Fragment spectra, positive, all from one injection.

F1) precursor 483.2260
strong (>30%): 267.157 315.095 [C11H20N2NaO5S+ (loss of C9H16N2O)] 462.899 480.956 304.074 414.171 [C18H28N3O6S+ (loss of C2H8NNa)] 126.058 242.144 [C9H21N3NaO3+] 185.094 254.129
Tentative composition C20H36N4NaO6S+. This ion alone may not settle the call. Elutes at 151 s.

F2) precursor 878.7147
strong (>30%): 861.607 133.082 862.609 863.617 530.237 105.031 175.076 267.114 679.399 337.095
Tentative composition C56H96NO6+. A better scan would help confirm this. Elutes at 393 s.

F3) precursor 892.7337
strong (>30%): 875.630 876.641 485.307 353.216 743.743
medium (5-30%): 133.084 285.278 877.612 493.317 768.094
Tentative composition C57H98NO6+. A better scan would help confirm this. Elutes at 430 s.

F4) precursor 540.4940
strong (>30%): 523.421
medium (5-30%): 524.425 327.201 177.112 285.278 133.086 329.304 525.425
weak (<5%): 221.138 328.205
Tentative composition C33H66NO4+. Some main peaks are unassigned, so the spectrum may be mixed. Elutes at 440 s.

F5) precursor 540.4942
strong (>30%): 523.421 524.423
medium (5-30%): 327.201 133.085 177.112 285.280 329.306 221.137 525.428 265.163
Tentative composition C33H66NO4+. Some main peaks are unassigned, so the spectrum may be mixed. Elutes at 441 s.

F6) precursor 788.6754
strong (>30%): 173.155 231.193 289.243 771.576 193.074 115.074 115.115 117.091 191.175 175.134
Tentative composition C49H90NO6+. Elutes at 447 s.

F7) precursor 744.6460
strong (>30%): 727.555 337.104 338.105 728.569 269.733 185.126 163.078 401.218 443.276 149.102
Tentative composition C47H86NO5+. Elutes at 472 s.

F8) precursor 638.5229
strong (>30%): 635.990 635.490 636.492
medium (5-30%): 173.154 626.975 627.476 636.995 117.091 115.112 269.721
Tentative composition C34H72NO9+. A better scan would help confirm this. Elutes at 545 s.

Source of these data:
Species: Homo sapiens
Mass spectrometer: maXis
Material: skin swab
Dataset: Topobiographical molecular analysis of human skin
